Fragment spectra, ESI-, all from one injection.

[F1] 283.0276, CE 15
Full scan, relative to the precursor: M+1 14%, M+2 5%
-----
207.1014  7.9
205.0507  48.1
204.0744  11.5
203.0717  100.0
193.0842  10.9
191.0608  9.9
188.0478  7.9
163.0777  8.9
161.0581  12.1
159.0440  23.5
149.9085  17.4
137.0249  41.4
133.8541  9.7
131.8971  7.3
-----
Main product ions: 205.0507 C11H9O4-, 203.0717 C12H11O3-, 159.0440 C10H7O2-, 137.0249 C7H5O3-. Ion formula probably C12H11O6S-. Confidence 0.63. RT 193 s.

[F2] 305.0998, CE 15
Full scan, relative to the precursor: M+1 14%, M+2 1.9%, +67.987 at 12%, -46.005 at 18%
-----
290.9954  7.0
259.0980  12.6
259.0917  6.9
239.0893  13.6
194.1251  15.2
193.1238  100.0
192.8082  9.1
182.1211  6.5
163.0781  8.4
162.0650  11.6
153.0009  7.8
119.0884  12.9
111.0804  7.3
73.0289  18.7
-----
Not annotated. RT 194 s.

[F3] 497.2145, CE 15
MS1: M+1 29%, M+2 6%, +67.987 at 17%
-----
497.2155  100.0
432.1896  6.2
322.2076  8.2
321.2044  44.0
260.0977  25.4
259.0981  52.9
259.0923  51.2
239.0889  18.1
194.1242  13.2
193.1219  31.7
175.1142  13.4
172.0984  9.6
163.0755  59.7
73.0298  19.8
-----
Unknown. RT 194 s.

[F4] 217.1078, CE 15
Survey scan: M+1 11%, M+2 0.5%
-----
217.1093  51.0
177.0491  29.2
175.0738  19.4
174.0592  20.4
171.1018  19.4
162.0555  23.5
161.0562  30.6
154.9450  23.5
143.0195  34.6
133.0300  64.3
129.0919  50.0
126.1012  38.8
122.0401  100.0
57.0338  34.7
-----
Composition C10H17O5-; not identified further. A better scan would help confirm this. Some main peaks are unassigned, so the spectrum may be mixed. RT 195 s.

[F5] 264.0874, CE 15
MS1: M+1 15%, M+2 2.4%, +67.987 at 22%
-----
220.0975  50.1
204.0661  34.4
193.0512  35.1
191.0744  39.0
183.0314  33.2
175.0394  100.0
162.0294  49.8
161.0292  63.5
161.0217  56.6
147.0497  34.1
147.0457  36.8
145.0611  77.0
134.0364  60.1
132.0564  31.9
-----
Fragments: 220.0975 C12H14NO3-, 193.0512 C10H9O4-, 175.0394 C10H7O3-, 147.0457 C9H7O2-. Ion formula probably C13H14NO5-. Some main peaks are unassigned, so the spectrum may be mixed. RT 197 s.

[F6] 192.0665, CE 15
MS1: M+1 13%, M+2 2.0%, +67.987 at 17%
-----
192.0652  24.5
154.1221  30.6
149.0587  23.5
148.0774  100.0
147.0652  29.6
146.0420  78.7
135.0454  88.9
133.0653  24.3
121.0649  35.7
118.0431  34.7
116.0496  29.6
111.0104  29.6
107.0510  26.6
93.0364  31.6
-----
C10H10NO3-; most likely C10H11NO3 as [M-H]-. No structure assigned. Confidence 0.81. RT 198 s.
Structure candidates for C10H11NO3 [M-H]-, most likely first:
- 5-(2-hydroxy-5-methylphenyl)-1,3-oxazolidin-2-one, Cc1ccc(O)c(C2CNC(=O)O2)c1: 14%
- 5-(2-hydroxy-4-methylphenyl)-1,3-oxazolidin-2-one, Cc1ccc(C2CNC(=O)O2)c(O)c1: 8%
- 4-(2-hydroxyphenyl)-3-methyl-1,3-oxazolidin-2-one, CN1C(=O)OCC1c1ccccc1O: 7%
- 3-Methylhippuric acid, Cc1cccc(C(=O)NCC(=O)O)c1: 4%
- N-acetyl-alpha-phenylglycine, CC(=O)NC(C(=O)O)c1ccccc1: 3%
- none of these: 64%

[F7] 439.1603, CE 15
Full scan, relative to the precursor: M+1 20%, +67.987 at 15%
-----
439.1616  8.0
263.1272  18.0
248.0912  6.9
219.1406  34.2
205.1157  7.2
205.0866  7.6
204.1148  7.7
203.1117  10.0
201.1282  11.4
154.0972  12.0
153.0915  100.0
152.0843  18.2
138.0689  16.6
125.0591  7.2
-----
C21H27O10-; most likely C21H28O10 as [M-H]-. No structure assigned. Confidence 0.83. RT 200 s.
Structure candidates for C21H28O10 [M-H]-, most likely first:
- CC(C=CC1(O)C(C)=CC(=O)CC1(C)C)=CC(=O)OC1OC(C(=O)O)C(O)C(O)C1O (in silico): 15%
- none of these: 85%

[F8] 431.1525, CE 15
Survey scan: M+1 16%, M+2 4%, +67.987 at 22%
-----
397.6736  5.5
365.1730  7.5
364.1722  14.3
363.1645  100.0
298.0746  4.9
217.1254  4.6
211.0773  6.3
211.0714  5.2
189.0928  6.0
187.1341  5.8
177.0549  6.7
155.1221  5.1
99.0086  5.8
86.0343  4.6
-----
C17H28NaO11-; most likely C16H28O9 as [M-H+HCOONa]-. No structure assigned. This ion alone may not settle the call. Confidence 0.74. RT 203 s.

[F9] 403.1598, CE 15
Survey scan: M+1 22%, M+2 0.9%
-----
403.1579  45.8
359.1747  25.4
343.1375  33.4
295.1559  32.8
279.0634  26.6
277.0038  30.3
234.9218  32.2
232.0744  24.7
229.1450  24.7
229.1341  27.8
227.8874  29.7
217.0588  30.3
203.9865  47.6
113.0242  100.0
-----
Precursor loses C2H4O2 to 343.1375. RT 203 s.

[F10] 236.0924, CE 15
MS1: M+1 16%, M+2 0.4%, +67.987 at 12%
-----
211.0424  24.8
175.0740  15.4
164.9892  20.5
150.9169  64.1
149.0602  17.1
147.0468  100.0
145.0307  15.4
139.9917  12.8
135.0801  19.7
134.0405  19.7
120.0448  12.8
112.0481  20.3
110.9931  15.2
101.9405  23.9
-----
Fragment formulas: 149.0602 C9H9O2-, 145.0307 C9H5O2-, 120.0448 C7H6NO-. Ion formula probably C12H14NO4-. Some main peaks are unassigned, so the spectrum may be mixed. RT 204 s.

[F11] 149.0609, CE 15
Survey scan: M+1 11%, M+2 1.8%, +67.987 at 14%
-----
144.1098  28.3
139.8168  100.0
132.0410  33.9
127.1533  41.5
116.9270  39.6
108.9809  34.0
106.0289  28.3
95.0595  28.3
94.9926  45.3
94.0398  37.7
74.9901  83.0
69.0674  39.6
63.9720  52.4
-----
Ion formula probably C9H9O2-. A better scan would help confirm this. Some main peaks are unassigned, so the spectrum may be mixed. RT 206 s.

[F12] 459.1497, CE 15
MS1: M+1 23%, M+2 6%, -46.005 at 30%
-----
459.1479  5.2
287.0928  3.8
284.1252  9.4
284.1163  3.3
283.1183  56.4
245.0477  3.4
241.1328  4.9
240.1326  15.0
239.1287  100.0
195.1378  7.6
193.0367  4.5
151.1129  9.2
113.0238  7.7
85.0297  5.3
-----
Ion formula probably C20H27O12-. A better scan would help confirm this. Confidence 0.76. RT 206 s.

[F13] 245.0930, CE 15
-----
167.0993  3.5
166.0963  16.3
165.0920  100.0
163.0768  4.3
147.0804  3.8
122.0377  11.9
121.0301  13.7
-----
Fragment formulas: 163.0768 C10H11O2-, 121.0301 C7H5O2-. Composition C13H13N2O3-; not identified further. The spectrum may be mixed. RT 207 s.

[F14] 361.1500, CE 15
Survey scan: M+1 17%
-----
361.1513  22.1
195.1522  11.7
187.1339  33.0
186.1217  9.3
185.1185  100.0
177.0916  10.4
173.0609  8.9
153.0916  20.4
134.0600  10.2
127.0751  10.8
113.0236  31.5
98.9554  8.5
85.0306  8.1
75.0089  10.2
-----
C16H25O9-; most likely C16H26O9 as [M-H]-. No structure assigned. Confidence 0.72. RT 207 s.

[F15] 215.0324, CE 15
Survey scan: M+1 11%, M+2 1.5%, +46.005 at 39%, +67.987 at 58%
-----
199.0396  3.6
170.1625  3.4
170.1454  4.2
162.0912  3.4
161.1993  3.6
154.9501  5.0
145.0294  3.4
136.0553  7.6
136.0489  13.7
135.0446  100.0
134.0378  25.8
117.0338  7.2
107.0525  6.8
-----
Ion formula probably C10H8NaO4-. This ion alone may not settle the call. Confidence 0.71. RT 208 s.

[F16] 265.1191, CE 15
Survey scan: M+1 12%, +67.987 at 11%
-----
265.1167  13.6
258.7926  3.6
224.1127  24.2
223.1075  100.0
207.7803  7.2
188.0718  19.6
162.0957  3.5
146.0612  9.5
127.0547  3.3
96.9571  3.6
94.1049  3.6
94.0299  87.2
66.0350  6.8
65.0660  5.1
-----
Main product ions: 223.1075 C11H15N2O3-, 188.0718 C11H10NO2-, 94.0299 C5H4NO-. C13H17N2O4-; most likely C13H18N2O4 as [M-H]-. No structure assigned. Confidence 0.85. RT 209 s.
Structure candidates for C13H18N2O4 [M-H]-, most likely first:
- CC(=O)NC(CCCCn1cccc1C=O)C(=O)O (in silico): 19%
- CC(=O)NC(CCCCn1ccccc1=O)C(=O)O (in silico): 3%
- none of these: 78%

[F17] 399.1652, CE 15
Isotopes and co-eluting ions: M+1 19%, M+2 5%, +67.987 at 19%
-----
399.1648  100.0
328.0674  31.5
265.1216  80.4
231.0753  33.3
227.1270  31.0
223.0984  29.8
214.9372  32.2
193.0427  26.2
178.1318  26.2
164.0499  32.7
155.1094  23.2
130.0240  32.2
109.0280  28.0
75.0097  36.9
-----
Unassigned. RT 211 s.

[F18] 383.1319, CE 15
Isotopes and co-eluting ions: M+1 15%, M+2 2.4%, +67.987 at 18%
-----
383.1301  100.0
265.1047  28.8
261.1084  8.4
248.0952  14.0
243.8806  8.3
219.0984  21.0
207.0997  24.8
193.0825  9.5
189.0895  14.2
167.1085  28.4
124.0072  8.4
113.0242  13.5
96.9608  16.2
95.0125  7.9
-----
C16H24NaO9-; most likely C16H26O9 as [M+Na-2H]-. No structure assigned. This ion alone may not settle the call. Confidence 0.73. RT 211 s.

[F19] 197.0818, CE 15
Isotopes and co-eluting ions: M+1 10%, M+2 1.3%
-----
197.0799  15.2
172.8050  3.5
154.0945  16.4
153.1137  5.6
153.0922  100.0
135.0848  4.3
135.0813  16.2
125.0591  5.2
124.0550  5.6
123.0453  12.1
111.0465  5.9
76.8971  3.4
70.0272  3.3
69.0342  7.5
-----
Composition C10H13O4-; not identified further. A better scan would help confirm this. Confidence 0.95. RT 214 s.

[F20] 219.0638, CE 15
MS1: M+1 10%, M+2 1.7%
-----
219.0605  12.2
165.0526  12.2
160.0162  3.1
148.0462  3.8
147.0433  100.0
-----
C10H12NaO4-; most likely C10H14O4 as [M+Na-2H]-. No structure assigned. This ion alone may not settle the call. Confidence 0.85. RT 214 s.

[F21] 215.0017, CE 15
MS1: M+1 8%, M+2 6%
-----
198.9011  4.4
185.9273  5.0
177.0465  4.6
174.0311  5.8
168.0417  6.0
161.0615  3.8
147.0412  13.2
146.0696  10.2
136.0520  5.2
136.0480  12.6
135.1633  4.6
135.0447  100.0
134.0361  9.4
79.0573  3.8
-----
C8H7O5S-; most likely C8H8O5S as [M-H]-. No structure assigned. A better scan would help confirm this. Confidence 0.90. RT 216 s.
Structure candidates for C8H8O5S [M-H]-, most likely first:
- (5-ethenyl-2-hydroxyphenyl)oxidanesulfonic acid, C=Cc1ccc(O)c(OS(=O)(=O)O)c1: 16%
- (4-ethenyl-2-hydroxyphenyl) hydrogen sulfate, C=Cc1ccc(OS(=O)(=O)O)c(O)c1 (in silico): 4%
- none of these: 80%

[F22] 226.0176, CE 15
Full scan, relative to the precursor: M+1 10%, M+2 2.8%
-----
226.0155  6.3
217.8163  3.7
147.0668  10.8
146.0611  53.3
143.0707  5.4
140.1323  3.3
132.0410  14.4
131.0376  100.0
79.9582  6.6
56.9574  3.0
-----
C9H8NO4S-; most likely C9H9NO4S as [M-H]-. No structure assigned. Confidence 0.74. RT 217 s.
Structure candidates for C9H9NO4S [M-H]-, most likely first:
- Cn1ccc2cc(OS(=O)(=O)O)ccc21 (in silico): 8%
- Cn1cc(OS(=O)(=O)O)c2ccccc21 (in silico): 4%
- none of these: 88%

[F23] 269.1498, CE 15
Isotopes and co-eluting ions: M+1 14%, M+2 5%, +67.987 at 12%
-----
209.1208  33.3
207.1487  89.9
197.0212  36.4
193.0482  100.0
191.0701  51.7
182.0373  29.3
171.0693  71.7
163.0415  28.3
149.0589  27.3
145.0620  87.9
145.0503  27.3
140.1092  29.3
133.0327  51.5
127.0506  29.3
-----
Composition C13H21N2O4-; not identified further. A better scan would help confirm this. Some main peaks are unassigned, so the spectrum may be mixed. RT 218 s.

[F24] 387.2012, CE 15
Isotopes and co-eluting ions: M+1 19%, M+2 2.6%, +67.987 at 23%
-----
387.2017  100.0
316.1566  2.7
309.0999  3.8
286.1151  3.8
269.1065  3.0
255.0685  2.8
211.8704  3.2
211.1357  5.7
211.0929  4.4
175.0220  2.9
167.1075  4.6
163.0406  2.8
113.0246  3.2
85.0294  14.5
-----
Ion formula probably C19H31O8-. RT 218 s.

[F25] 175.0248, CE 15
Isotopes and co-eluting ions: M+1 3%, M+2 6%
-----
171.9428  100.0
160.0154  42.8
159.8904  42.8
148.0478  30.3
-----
Ion formula probably C6H7O6-. Some main peaks are unassigned, so the spectrum may be mixed. RT 220 s.

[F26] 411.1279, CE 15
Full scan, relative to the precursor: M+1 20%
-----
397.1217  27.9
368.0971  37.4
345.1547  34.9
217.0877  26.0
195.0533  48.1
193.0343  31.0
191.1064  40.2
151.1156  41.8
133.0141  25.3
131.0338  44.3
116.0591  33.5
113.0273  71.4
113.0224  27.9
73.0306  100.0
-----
Ion formula probably C17H24NaO10-. This ion alone may not settle the call. Some main peaks are unassigned, so the spectrum may be mixed. RT 221 s.

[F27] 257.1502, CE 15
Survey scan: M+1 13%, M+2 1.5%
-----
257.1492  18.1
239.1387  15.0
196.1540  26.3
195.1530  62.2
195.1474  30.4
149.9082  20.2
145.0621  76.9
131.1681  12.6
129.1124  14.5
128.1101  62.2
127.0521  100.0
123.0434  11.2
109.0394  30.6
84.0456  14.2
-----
Ion formula probably C12H21N2O4-. RT 222 s.

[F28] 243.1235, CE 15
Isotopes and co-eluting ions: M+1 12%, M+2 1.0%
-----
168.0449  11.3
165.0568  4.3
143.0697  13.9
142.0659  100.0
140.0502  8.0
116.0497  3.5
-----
Composition C12H19O5-; not identified further. A better scan would help confirm this. Some main peaks are unassigned, so the spectrum may be mixed. RT 223 s.

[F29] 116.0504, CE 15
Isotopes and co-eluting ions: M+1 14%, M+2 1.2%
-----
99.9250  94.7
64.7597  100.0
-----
Composition C8H6N-; not identified further. Possibly formed in the source. Some main peaks are unassigned, so the spectrum may be mixed. RT 224 s.

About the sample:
Instrument: Waters SYNAPT G2-S
